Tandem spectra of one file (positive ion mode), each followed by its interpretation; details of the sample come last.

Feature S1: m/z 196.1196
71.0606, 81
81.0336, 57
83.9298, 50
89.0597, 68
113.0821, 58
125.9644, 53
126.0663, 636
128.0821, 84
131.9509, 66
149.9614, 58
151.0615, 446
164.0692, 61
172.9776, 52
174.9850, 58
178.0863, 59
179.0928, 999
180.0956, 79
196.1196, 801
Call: Candidate ion formulas, none certain: C8H14N5O+, score 0.93. The first would be C8H13N5O as [M+H]+. Assuming C8H14N5O+: fragments: 179.0928 C8H11N4O+, 151.0615 C6H7N4O+, 128.0821 C5H10N3O+, 126.0663 C5H8N3O+, 113.0821 C4H9N4+, 81.0336 C5H5O+, 71.0606 C3H7N2+. Precursor loses NH3 to 179.0928, C2H7N to 151.0615. Retention time: 27 s.

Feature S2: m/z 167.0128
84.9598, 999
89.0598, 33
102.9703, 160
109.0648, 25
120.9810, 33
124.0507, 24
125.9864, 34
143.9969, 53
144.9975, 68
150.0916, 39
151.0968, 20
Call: Likely inorganic or metal-containing ion. (p = 0.80). Retention time: 27 s.

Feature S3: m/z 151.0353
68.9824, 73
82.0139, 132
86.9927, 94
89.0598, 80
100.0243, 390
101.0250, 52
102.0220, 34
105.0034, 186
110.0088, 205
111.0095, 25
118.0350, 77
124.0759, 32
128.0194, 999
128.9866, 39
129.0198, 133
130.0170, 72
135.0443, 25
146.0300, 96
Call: Reads as magnesium adduct ion (MgC5H7N2O2+). (p = 0.79). Retention time: 27 s.

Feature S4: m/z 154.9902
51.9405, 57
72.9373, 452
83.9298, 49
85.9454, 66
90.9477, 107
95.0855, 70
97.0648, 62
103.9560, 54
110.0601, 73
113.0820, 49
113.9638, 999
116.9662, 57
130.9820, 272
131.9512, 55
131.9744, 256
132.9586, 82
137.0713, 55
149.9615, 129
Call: Likely inorganic or metal-containing ion. (p = 0.80). Retention time: 28 s.

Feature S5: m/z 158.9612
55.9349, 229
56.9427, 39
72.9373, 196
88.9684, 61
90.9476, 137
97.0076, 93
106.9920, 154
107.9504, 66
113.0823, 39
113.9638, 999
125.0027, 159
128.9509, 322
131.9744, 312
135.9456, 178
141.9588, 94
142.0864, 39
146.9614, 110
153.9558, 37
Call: Likely inorganic or metal-containing ion. (p = 0.80). Retention time: 28 s.

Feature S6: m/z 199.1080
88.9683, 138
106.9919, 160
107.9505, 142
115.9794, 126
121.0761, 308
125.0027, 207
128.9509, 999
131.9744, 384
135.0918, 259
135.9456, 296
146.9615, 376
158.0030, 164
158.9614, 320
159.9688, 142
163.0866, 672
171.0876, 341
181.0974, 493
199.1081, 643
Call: Likely formula C9H14N2O3 ([M+H]+, ion C9H15N2O3+). Much of the strong signal is not assigned to this ion. Retention time: 28 s.

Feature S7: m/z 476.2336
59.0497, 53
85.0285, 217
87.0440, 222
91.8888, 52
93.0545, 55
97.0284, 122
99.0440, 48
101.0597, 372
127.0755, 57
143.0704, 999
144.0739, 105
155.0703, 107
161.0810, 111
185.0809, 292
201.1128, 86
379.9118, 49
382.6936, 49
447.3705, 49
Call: Likely formula C18H34O13 ([M+NH4]+, ion C18H38NO13+). (p = 0.78). Retention time: 28 s.
Assigned peaks: 59.0497 C3H7O+; 85.0285 C4H5O2+; 87.0440 C4H7O2+; 93.0545 C3H9O3+; 97.0284 C5H5O2+; 99.0440 C5H7O2+; 101.0597 C5H9O2+; 127.0755 C7H11O2+; 143.0704 C7H11O3+; 155.0703 C8H11O3+; 161.0810 C7H13O4+; 185.0809 C9H13O4+; 201.1128 C10H17O4+

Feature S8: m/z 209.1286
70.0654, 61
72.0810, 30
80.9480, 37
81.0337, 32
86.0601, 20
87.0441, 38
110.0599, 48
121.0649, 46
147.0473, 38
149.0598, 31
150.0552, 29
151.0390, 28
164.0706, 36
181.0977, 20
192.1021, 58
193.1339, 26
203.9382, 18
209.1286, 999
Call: Best ion formula, uncertain: C11H17N2O2+. (p = 0.80). Retention time: 29 s.
Assigned peaks: 70.0654 C4H8N+ loss of C7H9NO2; 72.0810 C4H10N+ loss of C7H7NO2; 81.0337 C5H5O+ loss of C6H12N2O; 86.0601 C4H8NO+ loss of C7H9NO; 87.0441 C4H7O2+ loss of C7H10N2; 110.0599 C6H8NO+ loss of C5H9NO; 121.0649 C8H9O+ loss of C3H8N2O; 149.0598 C9H9O2+ loss of C2H8N2; 150.0552 C8H8NO2+ loss of C3H9N; 164.0706 C9H10NO2+ loss of C2H7N; 181.0977 C9H13N2O2+ loss of C2H4; 192.1021 C11H14NO2+ loss of NH3; 209.1286 precursor

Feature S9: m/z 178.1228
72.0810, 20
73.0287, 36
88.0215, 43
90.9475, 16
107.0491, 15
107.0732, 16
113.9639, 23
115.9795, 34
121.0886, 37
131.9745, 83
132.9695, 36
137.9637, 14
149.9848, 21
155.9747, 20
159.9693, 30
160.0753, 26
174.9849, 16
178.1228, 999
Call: Best ion formula, uncertain: C11H16NO+. Retention time: 29 s.

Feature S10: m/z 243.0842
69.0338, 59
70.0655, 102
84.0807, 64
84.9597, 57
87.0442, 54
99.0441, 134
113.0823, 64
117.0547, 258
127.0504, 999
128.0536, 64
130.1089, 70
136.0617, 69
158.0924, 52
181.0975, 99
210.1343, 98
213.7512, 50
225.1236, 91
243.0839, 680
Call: Low-mass fragments fit 136.0617 C5H6N5+, 127.0504 C5H7N2O2+, 117.0547 C5H9O3+, 113.0823 C4H9N4+, 99.0441 C5H7O2+, 87.0442 C4H7O2+, 84.0807 C5H10N+, 70.0655 C4H8N+, 69.0338 C4H5O+. Retention time: 29 s.

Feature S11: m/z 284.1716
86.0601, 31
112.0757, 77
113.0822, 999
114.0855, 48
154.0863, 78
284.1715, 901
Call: Candidate ion formulas, none certain: C12H22N5O3+, score 0.84. The first would be C12H21N5O3 as [M+H]+. Assuming C12H22N5O3+: main product ions: 154.0863 C8H12NO2+, 113.0822 C4H9N4+, 112.0757 C6H10NO+. Retention time: 30 s.

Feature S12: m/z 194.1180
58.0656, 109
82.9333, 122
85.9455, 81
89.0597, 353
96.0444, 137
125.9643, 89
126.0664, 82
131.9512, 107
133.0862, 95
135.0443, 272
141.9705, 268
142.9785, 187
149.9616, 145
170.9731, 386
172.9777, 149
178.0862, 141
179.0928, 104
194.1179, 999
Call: Ion formula C11H16NO2+; adduct and structure open. A better scan would help confirm this. Retention time: 31 s.

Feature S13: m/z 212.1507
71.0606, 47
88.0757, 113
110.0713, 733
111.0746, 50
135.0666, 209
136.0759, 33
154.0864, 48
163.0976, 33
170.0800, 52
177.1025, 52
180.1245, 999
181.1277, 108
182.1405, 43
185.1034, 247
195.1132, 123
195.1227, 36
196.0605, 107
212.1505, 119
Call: Likely formula C9H17N5O ([M+H]+, ion C9H18N5O+). (p = 0.70). Retention time: 31 s.
Assigned peaks: 71.0606 C3H7N2+ loss of C6H11N3O; 88.0757 C4H10NO+ loss of C5H8N4; 110.0713 C5H8N3+ loss of C4H10N2O; 135.0666 C6H7N4+ loss of C3H11NO; 180.1245 C8H14N5+ loss of CH4O; 182.1405 C8H16N5+ loss of CH2O; 212.1505 precursor

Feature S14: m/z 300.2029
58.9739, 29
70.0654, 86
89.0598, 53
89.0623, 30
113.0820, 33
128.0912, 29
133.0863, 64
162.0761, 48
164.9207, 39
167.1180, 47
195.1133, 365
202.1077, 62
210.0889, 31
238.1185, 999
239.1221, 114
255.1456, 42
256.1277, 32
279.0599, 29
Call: Best ion formula, uncertain: C13H26N5O3+. This ion alone may not settle the call. Much of the strong signal is not assigned to this ion. Retention time: 31 s.

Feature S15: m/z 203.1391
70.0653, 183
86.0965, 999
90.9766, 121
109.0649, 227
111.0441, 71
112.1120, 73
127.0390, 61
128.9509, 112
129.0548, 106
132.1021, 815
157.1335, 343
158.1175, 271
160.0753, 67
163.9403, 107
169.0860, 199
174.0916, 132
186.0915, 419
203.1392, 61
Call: Likely formula C9H18N2O3 ([M+H]+, ion C9H19N2O3+). (p = 0.84). Retention time: 32 s.
Assigned peaks: 70.0653 C4H8N+ loss of C5H11NO3; 86.0965 C5H12N+ loss of C4H7NO3; 109.0649 C7H9O+ loss of C2H10N2O2; 111.0441 C6H7O2+ loss of C3H12N2O; 112.1120 C7H14N+ loss of C2H5NO3; 129.0548 C6H9O3+ loss of C3H10N2; 132.1021 C6H14NO2+ loss of C3H5NO; 157.1335 C8H17N2O+ loss of CH2O2; 158.1175 C8H16NO2+ loss of CH3NO; 203.1392 precursor
Ranked candidates for C9H18N2O3 [M+H]+: Ala-Ile, CCC(C)C(NC(=O)C(C)N)C(=O)O (23%); Ala-Leu, CC(C)CC(NC(=O)C(C)N)C(=O)O (13%); other (64%)

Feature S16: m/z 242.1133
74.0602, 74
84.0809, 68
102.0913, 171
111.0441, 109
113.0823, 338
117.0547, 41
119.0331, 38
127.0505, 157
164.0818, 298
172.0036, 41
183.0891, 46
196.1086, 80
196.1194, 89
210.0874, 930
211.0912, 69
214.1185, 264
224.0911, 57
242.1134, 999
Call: Likely formula C10H15N3O4 ([M+H]+, ion C10H16N3O4+). (p = 0.80). Retention time: 33 s.
Assigned peaks: 74.0602 C3H8NO+ loss of C7H8N2O3; 84.0809 C5H10N+ loss of C5H6N2O4; 102.0913 C5H12NO+ loss of C5H4N2O3; 111.0441 C6H7O2+ loss of C4H9N3O2; 117.0547 C5H9O3+ loss of C5H7N3O; 119.0331 C4H7O4+ loss of C6H9N3; 127.0505 C5H7N2O2+ loss of C5H9NO2; 164.0818 C8H10N3O+ loss of C2H6O3; 196.1086 C9H14N3O2+ loss of CH2O2; 210.0874 C9H12N3O3+ loss of CH4O; 214.1185 C9H16N3O3+ loss of CO; 242.1134 precursor

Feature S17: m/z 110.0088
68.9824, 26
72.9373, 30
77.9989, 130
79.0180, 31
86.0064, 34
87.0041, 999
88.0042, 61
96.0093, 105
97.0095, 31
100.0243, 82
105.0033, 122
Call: Reads as magnesium adduct ion (MgC3H4NO2+). (p = 0.94). Retention time: 33 s.

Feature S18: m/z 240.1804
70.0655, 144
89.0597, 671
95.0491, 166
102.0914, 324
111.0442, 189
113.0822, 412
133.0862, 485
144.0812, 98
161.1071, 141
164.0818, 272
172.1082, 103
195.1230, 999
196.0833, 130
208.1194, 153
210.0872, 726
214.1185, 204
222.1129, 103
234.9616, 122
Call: Ion formula C10H26NO5+; adduct and structure open. A better scan would help confirm this. Retention time: 34 s.

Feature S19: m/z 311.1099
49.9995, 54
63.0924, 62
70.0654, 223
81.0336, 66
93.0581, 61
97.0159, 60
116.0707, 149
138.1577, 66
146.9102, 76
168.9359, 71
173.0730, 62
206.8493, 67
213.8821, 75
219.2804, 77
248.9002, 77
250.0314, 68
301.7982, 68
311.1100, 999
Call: Low-mass fragments fit 116.0707 C5H10NO2+, 81.0336 C5H5O+, 70.0654 C4H8N+. Often a marker: 70.0654 (proline immonium); isomers are possible. Retention time: 34 s.

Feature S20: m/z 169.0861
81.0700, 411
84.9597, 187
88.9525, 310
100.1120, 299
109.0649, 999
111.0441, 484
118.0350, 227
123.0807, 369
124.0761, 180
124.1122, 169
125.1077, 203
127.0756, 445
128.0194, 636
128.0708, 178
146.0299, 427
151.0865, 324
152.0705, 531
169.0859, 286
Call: Best ion formula, uncertain: C9H13O3+. Much of the strong signal is not assigned to this ion. Retention time: 34 s.

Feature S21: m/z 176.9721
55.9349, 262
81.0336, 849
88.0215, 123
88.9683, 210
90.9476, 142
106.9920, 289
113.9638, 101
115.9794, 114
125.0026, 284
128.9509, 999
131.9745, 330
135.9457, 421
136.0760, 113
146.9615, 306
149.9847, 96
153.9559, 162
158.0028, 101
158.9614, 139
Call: Likely inorganic or metal-containing ion. (p = 0.80). Retention time: 34 s.

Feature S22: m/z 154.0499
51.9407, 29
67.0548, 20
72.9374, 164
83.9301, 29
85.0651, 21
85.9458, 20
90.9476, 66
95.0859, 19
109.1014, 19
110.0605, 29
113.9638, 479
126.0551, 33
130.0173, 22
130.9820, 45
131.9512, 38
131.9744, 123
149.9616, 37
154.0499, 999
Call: Ion formula C7H8NO3+; adduct and structure open. A better scan would help confirm this. Retention time: 34 s.

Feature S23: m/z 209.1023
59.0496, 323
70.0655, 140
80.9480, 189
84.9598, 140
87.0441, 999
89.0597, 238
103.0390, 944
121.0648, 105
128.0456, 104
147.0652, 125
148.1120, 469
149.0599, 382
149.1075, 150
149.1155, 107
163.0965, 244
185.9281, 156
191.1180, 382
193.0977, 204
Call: Precursor loses CH2O2 to 163.0965. Low-mass fragments fit 163.0965 C7H15O4+, 147.0652 C6H11O4+, 103.0390 C4H7O3+, 89.0597 C4H9O2+, 87.0441 C4H7O2+, 70.0655 C4H8N+, 59.0496 C3H7O+. Often a marker: 89.0597 (polyethylene glycol unit); isomers are possible. Retention time: 35 s.

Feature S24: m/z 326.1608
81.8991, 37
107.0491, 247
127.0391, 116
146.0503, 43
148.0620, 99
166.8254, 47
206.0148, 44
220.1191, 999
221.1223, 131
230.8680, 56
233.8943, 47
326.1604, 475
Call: Candidate ion formulas, none certain: C17H20N5O2+, score 0.48; C17H28NOS2+, score 0.11. Low-mass fragments fit 148.0620 C6H6N5+, 127.0391 C6H7O3+, 107.0491 C7H7O+. Retention time: 35 s.

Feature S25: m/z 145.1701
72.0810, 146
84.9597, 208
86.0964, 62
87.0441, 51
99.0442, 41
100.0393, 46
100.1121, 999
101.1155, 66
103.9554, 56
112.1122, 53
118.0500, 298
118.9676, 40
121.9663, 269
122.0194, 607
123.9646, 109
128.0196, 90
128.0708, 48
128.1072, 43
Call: Likely formula C8H20N2 ([M+H]+, ion C8H21N2+). Much of the strong signal is not assigned to this ion. Retention time: 37 s.

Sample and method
Species: Homo sapiens
Mass spectrometer: Q Exactive
Study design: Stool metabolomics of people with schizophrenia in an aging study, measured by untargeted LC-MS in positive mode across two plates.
Material: stool
Method: positive mode, Q Exactive
Clinical group: schizophrenia
Study: Schizophrenia and aging study
Accession: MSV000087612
